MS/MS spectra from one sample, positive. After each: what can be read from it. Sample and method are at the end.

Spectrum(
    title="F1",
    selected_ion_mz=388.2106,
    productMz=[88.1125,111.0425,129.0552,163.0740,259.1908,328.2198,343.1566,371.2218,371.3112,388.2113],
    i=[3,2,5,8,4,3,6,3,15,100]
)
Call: Fragments with one fitting formula: 129.0552 C6H9O3+, 88.1125 C5H14N+. Elutes at 56 s.

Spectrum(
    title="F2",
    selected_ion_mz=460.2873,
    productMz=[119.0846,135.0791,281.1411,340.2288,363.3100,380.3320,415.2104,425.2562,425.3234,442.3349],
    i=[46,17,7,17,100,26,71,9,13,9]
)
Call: Losses from the precursor: SO3 to 380.3320. Fragments with one fitting formula: 119.0846 C9H11+. Elutes at 56 s.

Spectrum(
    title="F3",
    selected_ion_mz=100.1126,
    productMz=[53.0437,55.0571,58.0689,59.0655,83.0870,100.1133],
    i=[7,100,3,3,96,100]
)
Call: Losses from the precursor: NH3 to 83.0870. Composition C6H14N+; not identified further. Elutes at 58 s.

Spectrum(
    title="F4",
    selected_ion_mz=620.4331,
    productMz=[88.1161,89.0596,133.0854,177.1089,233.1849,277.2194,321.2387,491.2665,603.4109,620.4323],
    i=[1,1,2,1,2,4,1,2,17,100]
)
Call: Losses from the precursor: NH3 to 603.4109. Assigned ions: 603.4109 C32H59O10+, 133.0854 C6H13O3+, 89.0596 C4H9O2+. Tentatively Igepal CA, CC(C)(C)CC(C)(C)c1ccc(OCCOCCOCCOCCOCCOCCOCCOCCOCCO)cc1 (C32H58O10, [M+NH4]+). Class: Benzene and substituted derivatives. Elutes at 62 s.
Structure candidates for C32H58O10 [M+NH4]+, most likely first: Igepal CA, CC(C)(C)CC(C)(C)c1ccc(OCCOCCOCCOCCOCCOCCOCCOCCOCCO)cc1 0.55; CCCCCCCCc1ccc(OCCOCCOCCOCCOCCOCCOCCOCCOCCO)cc1 0.13; other 0.32

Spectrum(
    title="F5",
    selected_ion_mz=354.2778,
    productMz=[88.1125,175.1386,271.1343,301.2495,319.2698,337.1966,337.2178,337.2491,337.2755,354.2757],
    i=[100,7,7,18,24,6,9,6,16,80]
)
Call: Fragments with one fitting formula: 88.1125 C5H14N+. Tentative formulas, best first: C24H36NO+, score 0.28. Elutes at 68 s.

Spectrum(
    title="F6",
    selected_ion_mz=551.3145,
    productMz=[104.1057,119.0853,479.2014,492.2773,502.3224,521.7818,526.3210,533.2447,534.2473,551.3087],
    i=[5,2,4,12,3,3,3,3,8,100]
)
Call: Fragments with one fitting formula: 119.0853 C9H11+. Elutes at 71 s.

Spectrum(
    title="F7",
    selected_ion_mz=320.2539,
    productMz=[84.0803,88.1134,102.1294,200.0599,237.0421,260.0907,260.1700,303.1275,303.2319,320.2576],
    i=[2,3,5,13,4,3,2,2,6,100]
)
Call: Tentative composition C18H35NNaO2+. Another ion of the same compound would help confirm this. Elutes at 83 s.

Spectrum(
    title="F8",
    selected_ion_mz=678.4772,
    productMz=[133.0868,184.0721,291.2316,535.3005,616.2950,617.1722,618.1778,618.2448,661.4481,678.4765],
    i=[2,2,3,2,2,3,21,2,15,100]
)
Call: Assigned ions: 661.4481 C35H65O11+, 291.2316 C19H31O2+, 133.0868 C6H13O3+. Tentative composition C35H68NO11+. Elutes at 84 s.

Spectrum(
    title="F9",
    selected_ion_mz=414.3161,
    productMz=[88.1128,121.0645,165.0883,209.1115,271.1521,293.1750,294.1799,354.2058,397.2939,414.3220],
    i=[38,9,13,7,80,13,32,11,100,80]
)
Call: Fragments with one fitting formula: 88.1128 C5H14N+. Elutes at 91 s.

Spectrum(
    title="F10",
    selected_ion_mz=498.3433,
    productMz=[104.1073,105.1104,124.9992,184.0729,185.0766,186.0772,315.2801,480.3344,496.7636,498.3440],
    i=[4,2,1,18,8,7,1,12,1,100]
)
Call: Losses from the precursor: H2O to 480.3344. Tentative composition C24H51NO7P+. The selected precursor is its M+2 isotope peak. Elutes at 93 s.

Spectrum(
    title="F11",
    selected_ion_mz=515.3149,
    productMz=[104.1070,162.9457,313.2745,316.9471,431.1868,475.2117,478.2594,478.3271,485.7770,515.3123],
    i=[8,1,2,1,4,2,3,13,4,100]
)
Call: Fragments with one fitting formula: 104.1070 C5H14NO+. Elutes at 94 s.

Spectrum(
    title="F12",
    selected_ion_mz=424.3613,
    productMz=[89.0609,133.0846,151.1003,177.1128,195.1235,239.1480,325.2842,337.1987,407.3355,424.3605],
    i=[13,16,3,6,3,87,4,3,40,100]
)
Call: Losses from the precursor: NH3 to 407.3355. Tentative composition C22H50NO6+. This spectrum alone may not be enough to confirm it. Elutes at 122 s.
Structure candidates for C22H46O6 [M+NH4]+, most likely first: Laureth-5, CCCCCCCCCCCCOCCOCCOCCOCCOCCO 0.13; CCCCCCCCCCC(C)OCCOCCOCCOCCOCCO 0.11; CCCCCCCCCC(CC)OCCOCCOCCOCCOCCO 0.05; other 0.71

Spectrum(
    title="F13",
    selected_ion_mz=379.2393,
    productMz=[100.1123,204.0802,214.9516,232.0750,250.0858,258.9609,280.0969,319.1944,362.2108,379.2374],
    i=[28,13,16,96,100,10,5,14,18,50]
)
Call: Peaks explained: 362.2108 C24H28NO2+, 250.0858 C16H12NO2+, 204.0802 C15H10N+, 100.1123 C6H14N+. Likely Octocrylene, CCCCC(CC)COC(=O)C(C#N)=C(c1ccccc1)c1ccccc1 (C24H27NO2, [M+NH4]+). Class: Benzene and substituted derivatives. Elutes at 127 s.
Structure candidates for C24H27NO2 [M+NH4]+, most likely first: Octocrylene, CCCCC(CC)COC(=O)C(C#N)=C(c1ccccc1)c1ccccc1 0.89; other 0.11

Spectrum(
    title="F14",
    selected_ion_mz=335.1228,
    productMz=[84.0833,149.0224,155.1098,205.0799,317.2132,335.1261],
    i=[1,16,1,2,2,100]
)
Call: [M+Na]+ of C19H20O4; probably Benzyl butyl phthalate, CCCCOC(=O)c1ccccc1C(=O)OCc1ccccc1 or a near isomer. Another ion of the same compound would help confirm this. Elutes at 132 s.

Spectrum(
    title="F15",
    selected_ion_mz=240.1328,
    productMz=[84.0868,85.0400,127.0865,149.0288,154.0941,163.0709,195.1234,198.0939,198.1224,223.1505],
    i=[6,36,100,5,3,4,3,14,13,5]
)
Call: Losses from the precursor: C2H2O to 198.1224. Fragments with one fitting formula: 85.0400 C3H5N2O+. Tentative formulas, best first: C11H18N3O3+, score 0.21. Elutes at 134 s.

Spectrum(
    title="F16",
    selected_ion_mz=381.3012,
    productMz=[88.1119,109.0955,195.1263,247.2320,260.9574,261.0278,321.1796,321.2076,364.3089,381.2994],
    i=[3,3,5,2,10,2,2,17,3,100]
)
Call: Fragments with one fitting formula: 88.1119 C5H14N+. Elutes at 134 s.

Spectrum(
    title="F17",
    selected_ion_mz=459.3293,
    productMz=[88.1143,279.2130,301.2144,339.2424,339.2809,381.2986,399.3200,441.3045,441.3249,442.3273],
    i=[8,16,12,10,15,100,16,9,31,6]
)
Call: Composition C25H47O7+; not identified further. Another ion of the same compound would help confirm this. Elutes at 137 s.

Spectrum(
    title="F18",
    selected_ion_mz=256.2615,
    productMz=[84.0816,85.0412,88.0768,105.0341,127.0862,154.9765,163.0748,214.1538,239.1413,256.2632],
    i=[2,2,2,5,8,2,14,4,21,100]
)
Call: Tentative composition C16H34NO+. Elutes at 151 s.

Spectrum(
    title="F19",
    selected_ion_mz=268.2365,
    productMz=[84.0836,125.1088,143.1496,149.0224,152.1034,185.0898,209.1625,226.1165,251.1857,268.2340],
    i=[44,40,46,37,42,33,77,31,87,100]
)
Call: Unknown. Elutes at 157 s.

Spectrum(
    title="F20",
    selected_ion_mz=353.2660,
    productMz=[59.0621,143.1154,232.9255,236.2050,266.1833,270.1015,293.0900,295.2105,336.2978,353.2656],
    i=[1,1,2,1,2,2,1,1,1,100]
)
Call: Tentative composition C19H38NaO4+. Another ion of the same compound would help confirm this. Elutes at 157 s.

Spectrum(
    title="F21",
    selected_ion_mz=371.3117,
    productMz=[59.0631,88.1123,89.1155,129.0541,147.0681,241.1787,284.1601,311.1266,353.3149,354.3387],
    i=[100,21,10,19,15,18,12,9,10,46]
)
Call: Fragments with one fitting formula: 88.1123 C5H14N+. Elutes at 157 s.

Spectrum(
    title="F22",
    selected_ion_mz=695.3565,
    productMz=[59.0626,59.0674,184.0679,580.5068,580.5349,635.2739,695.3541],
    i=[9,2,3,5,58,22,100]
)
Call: Tentative composition C35H57N2O8P2+. Another ion of the same compound would help confirm this. Elutes at 164 s.

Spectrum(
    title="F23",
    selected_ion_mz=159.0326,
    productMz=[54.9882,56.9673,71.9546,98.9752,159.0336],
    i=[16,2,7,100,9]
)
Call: Likely inorganic or metal-containing ion. Elutes at 165 s.

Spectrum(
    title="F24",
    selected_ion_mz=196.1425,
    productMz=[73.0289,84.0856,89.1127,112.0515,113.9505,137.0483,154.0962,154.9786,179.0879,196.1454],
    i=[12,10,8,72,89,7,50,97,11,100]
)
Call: Losses from the precursor: C3H6 to 154.0962. Elutes at 165 s.

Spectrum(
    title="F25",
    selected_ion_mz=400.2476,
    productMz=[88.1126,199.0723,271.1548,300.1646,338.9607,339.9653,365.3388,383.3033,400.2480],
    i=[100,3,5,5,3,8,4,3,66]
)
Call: Fragments with one fitting formula: 88.1126 C5H14N+. Tentative formulas, best first: C24H34NO4+, score 0.16. Elutes at 166 s.

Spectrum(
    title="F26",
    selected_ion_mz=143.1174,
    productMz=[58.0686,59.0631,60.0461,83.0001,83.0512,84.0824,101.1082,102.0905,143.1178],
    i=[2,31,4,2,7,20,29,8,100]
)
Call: Losses from the precursor: C2H2O to 101.1082. Tentative composition C7H15N2O+. Another ion of the same compound would help confirm this. Elutes at 167 s.

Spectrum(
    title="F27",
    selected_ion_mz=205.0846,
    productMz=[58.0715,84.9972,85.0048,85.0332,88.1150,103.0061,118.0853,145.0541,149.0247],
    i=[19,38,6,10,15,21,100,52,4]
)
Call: Tentative composition C12H13O3+. This spectrum alone may not be enough to confirm it. Much of the strong signal is not assigned to this ion. Elutes at 167 s.

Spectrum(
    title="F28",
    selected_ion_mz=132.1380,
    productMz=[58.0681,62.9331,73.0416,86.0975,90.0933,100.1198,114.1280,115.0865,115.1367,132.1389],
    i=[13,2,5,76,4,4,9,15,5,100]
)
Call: Losses from the precursor: H2O to 114.1280, C2H6O to 86.0975. Fragments with one fitting formula: 114.1280 C7H16N+. Elutes at 170 s.

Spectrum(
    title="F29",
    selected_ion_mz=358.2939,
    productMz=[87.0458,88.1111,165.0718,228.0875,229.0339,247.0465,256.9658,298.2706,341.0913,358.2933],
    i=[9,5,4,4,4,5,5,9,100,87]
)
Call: Tentative composition C20H40NO4+. This spectrum alone may not be enough to confirm it. Much of the strong signal is not assigned to this ion. Elutes at 170 s.

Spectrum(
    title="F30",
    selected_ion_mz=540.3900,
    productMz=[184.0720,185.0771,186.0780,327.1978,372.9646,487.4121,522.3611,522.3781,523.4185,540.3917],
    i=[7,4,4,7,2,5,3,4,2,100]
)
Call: Tentative composition C27H57NO7P+. The selected precursor is its M+2 isotope peak. Elutes at 171 s.

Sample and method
Organism or sample type: Rattus norvegicus
Sample metadata: method: RP LC-QTOF; material: plasma
Data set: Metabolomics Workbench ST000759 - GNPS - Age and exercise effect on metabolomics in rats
